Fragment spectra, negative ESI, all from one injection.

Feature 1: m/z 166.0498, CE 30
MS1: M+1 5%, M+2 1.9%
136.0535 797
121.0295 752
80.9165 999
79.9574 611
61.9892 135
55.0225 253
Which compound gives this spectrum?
Ion formula probably C8H8NO3-. Another ion of the same compound would help confirm this. Much of the strong signal is not assigned to this ion. Observed at 1.1 min.

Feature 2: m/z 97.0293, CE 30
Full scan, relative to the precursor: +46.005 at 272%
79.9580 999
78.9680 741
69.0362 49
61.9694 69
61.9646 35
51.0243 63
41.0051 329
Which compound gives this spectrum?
Ion formula probably C5H5O2-. May be an in-source fragment. Much of the strong signal is not assigned to this ion. Observed at 1.1 min.

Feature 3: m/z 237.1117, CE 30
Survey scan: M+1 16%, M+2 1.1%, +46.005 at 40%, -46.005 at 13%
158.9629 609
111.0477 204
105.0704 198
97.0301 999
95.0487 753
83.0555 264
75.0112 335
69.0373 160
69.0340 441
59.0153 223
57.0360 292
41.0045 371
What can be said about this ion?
Ion formula probably C13H17O4-. Observed at 1.2 min.
Peaks: 41.0045: C2HO- (loss of C11H16O3); 57.0360: C3H5O- (loss of C10H12O3); 69.0340: C4H5O- (loss of C9H12O3); 95.0487: C6H7O- (loss of C7H10O3); 97.0301: C5H5O2- (loss of C8H12O2); 105.0704: C8H9- (loss of C5H8O4)

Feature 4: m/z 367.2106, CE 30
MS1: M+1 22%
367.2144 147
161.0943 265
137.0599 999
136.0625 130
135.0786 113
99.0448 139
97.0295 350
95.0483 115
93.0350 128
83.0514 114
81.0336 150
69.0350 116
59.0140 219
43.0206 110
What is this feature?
Likely formula C20H32O6 ([M-H]-, ion C20H31O6-). Observed at 1.1 min.
Peaks: 59.0140: C2H3O2-; 69.0350: C4H5O-; 81.0336: C5H5O-; 83.0514: C5H7O-; 93.0350: C6H5O-; 97.0295: C5H5O2-; 99.0448: C5H7O2-; 137.0599: C8H9O2-; 367.2144: C20H31O6- precursor

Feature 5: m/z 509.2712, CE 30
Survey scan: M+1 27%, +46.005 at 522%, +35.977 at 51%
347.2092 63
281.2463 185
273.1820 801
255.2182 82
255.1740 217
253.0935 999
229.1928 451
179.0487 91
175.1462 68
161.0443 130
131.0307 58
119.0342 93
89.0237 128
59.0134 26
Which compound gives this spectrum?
Ion formula probably C27H41O9-. Observed at 1.2 min.
Peaks: 89.0237: C3H5O3-; 119.0342: C4H7O4-; 161.0443: C6H9O5-; 179.0487: C13H7O-; 253.0935: C9H17O8-; 255.1740: C18H23O-; 281.2463: C18H33O2-; 347.2092: C17H31O7- (loss of C10H10O2)

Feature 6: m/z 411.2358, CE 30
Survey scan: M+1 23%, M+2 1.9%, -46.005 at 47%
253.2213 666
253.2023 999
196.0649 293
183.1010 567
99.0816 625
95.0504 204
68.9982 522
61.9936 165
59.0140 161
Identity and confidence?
Ion formula probably C22H35O7-. Observed at 1.2 min.

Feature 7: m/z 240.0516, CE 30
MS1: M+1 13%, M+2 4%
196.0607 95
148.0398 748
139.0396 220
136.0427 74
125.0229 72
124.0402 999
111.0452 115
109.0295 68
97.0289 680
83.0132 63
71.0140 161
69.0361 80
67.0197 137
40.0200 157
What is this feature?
Likely formula C10H11NO6 ([M-H]-, ion C10H10NO6-). Observed at 1.2 min.
Peaks: 40.0200: C2H2N-; 67.0197: C4H3O- (loss of C6H7NO5); 71.0140: C3H3O2- (loss of C7H7NO4); 83.0132: C4H3O2- (loss of C6H7NO4); 97.0289: C5H5O2- (loss of C5H5NO4); 109.0295: C6H5O2- (loss of C4H5NO4); 111.0452: C6H7O2- (loss of C4H3NO4); 124.0402: C6H6NO2- (loss of C4H4O4); 125.0229: C6H5O3- (loss of C4H5NO3); 139.0396: C7H7O3- (loss of C3H3NO3); 148.0398: C8H6NO2- (loss of C2H4O4); 196.0607: C9H10NO4- (loss of CO2)

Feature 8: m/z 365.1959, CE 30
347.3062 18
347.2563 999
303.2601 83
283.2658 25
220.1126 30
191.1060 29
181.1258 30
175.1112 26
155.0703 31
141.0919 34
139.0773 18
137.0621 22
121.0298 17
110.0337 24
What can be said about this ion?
Ion formula probably C20H29O6-. Another ion of the same compound would help confirm this. Much of the strong signal is not assigned to this ion. The spectrum may be mixed. Observed at 1.2 min.

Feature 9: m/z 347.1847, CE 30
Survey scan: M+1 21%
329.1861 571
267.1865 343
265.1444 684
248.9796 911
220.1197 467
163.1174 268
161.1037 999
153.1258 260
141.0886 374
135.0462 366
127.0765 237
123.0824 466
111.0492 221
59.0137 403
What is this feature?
The ion is C20H27O5-. This scan alone may not settle the call. Much of the strong signal is not assigned to this ion. Observed at 1.2 min.

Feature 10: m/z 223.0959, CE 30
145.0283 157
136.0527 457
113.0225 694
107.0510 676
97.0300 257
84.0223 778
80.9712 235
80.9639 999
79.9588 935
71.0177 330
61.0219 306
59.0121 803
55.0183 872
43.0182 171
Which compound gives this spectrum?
Ion formula probably C12H15O4-. Much of the strong signal is not assigned to this ion. The spectrum may be mixed. Observed at 1.2 min.

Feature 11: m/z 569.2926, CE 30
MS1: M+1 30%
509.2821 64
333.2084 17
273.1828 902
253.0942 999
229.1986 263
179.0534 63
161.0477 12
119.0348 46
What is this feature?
Tentatively the lipid MGMG 18:5 (C27H42O9, [M+CH3COO]-). Observed at 1.2 min.
Peaks: 119.0348: C4H7O4-; 253.0942: C9H17O8-; 273.1828: C18H25O2-

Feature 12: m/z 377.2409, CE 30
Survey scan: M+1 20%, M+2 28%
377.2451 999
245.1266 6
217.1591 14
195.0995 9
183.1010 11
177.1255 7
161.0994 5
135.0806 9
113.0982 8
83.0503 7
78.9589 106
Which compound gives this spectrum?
Likely formula C19H39O5P ([M-H]-, ion C19H38O5P-). This scan alone may not settle the call. Observed at 1.1 min.
Candidates for C19H39O5P [M-H]-, with the chance of each: CCCCCCCCCCCCCCCCOCC1COP(=O)(O)O1 (0.11); other (0.89)
Peaks: 78.9589: O3P-; 83.0503: C5H7O-; 113.0982: C7H13O-; 135.0806: C9H11O-; 377.2451: C19H38O5P- precursor

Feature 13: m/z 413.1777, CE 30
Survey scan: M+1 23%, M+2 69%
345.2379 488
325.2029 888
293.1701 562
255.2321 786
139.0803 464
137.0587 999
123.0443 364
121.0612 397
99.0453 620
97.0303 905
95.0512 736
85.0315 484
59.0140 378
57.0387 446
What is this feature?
Ion formula probably C20H29O9-. Much of the strong signal is not assigned to this ion. Observed at 1.2 min.

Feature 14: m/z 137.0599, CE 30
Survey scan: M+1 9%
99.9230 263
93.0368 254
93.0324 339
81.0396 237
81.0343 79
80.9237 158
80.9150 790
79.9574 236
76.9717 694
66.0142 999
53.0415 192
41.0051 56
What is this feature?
Ion formula probably C8H9O2-. Much of the strong signal is not assigned to this ion. Observed at 1.1 min.

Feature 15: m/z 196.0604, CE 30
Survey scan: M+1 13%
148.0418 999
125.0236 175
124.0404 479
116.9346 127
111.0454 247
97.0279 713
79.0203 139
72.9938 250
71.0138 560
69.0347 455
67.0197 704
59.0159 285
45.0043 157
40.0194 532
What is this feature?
The ion is C9H10NO4-. Observed at 1.1 min.
Peaks: 40.0194: C2H2N- (loss of C7H8O4); 67.0197: C4H3O- (loss of C5H7NO3); 69.0347: C4H5O- (loss of C5H5NO3); 71.0138: C3H3O2- (loss of C6H7NO2); 72.9938: C2HO3- (loss of C7H9NO); 79.0203: C5H3O- (loss of C4H7NO3); 97.0279: C5H5O2- (loss of C4H5NO2); 111.0454: C6H7O2- (loss of C3H3NO2); 124.0404: C6H6NO2- (loss of C3H4O2); 125.0236: C6H5O3- (loss of C3H5NO)

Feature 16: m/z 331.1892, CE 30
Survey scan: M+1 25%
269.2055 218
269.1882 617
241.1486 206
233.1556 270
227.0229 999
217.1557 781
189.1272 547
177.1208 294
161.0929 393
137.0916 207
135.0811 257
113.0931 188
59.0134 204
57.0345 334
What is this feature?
The ion is C20H27O4-. Much of the strong signal is not assigned to this ion. Observed at 1.1 min.

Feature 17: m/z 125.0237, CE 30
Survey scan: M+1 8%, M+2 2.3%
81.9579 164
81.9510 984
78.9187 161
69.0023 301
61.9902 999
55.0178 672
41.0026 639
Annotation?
The ion is C6H5O3-. Much of the strong signal is not assigned to this ion. Observed at 1.1 min.

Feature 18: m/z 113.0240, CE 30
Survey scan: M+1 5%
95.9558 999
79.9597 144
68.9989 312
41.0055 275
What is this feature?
The ion is C5H5O3-. This scan alone may not settle the call. Much of the strong signal is not assigned to this ion. Observed at 1.1 min.

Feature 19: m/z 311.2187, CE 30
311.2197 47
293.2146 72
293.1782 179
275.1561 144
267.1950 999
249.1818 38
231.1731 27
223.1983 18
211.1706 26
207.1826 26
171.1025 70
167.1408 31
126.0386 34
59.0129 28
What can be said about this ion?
Tentative formulas, best first: C18H31O4-, score 0.32. The spectrum may be mixed. Observed at 1.1 min.

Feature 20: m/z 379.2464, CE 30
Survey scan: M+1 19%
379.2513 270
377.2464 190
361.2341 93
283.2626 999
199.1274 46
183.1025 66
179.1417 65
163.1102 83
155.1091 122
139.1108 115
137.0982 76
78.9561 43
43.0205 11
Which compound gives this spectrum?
Ion formula probably C22H35O5-. Observed at 1.1 min.

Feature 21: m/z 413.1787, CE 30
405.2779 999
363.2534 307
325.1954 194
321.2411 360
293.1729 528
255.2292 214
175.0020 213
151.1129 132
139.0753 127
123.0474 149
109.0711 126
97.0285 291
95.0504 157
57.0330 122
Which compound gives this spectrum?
By mass alone: 57.0330 C3H5O-. Observed at 1.2 min.

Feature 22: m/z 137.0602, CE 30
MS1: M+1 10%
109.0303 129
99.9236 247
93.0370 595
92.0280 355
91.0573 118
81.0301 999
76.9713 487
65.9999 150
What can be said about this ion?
Ion formula probably C8H9O2-. Much of the strong signal is not assigned to this ion. Observed at 1.2 min.

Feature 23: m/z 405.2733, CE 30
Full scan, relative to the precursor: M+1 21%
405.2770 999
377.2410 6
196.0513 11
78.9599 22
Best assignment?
Ion formula probably C21H42O5P-. This scan alone may not settle the call. Observed at 1.1 min.
Peaks: 78.9599: O3P-; 405.2770: C21H42O5P- precursor

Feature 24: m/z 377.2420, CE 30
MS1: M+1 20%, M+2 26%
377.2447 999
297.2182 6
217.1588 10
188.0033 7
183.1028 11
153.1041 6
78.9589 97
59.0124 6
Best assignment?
Likely formula C19H39O5P ([M-H]-, ion C19H38O5P-). This scan alone may not settle the call. Observed at 1.2 min.
Candidates for C19H39O5P [M-H]-, with the chance of each: CCCCCCCCCCCCCCCCOCC1COP(=O)(O)O1 (0.11); other (0.89)
Peaks: 59.0124: C2H3O2-; 78.9589: O3P-; 297.2182: C14H34O4P- (loss of C5H4O); 377.2447: C19H38O5P- precursor

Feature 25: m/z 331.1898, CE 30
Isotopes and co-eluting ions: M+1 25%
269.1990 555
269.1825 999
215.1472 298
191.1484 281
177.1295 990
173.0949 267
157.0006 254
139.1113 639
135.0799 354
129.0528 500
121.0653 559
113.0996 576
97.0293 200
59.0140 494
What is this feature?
Ion formula probably C20H27O4-. Observed at 1.2 min.

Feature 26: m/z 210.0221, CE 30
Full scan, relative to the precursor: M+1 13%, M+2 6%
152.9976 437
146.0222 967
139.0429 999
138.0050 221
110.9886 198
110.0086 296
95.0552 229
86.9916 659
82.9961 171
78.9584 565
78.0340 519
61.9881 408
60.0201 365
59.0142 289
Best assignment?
Ion formula probably C9H8NO3S-. This scan alone may not settle the call. Much of the strong signal is not assigned to this ion. Observed at 1.1 min.

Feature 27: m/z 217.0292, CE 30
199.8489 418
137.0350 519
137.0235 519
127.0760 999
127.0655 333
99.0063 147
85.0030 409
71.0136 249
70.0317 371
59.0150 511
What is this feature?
Ion formula probably C7H9N2O4S-. This scan alone may not settle the call. Much of the strong signal is not assigned to this ion. Observed at 1.2 min.

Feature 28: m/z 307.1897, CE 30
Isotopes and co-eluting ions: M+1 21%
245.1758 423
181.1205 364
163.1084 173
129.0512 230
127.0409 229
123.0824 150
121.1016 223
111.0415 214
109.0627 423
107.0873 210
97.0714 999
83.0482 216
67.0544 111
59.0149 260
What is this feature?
Ion formula probably C18H27O4-. This scan alone may not settle the call. Observed at 1.1 min.

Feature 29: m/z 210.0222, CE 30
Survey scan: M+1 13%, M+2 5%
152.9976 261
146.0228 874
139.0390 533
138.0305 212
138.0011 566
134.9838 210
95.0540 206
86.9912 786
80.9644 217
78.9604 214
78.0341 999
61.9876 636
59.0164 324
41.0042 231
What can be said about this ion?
Ion formula probably C9H8NO3S-. This scan alone may not settle the call. Observed at 1.1 min.
Peaks: 41.0042: C2HO- (loss of C7H7NO2S); 78.0341: C5H4N- (loss of C4H4O3S); 80.9644: HO3S- (loss of C9H7N); 86.9912: C3H3OS- (loss of C6H5NO2); 138.0011: C6H4NOS- (loss of C3H4O2); 139.0390: C7H7O3- (loss of C2HNS)

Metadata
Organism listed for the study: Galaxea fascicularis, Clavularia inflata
Mass spectrometer: ABI Sciex 6600 TripleTOF
Time: 72 h
Material: whole coral holobiont
Method: HILIC, negative mode
Treatment: heat stress (33 °C)
Sample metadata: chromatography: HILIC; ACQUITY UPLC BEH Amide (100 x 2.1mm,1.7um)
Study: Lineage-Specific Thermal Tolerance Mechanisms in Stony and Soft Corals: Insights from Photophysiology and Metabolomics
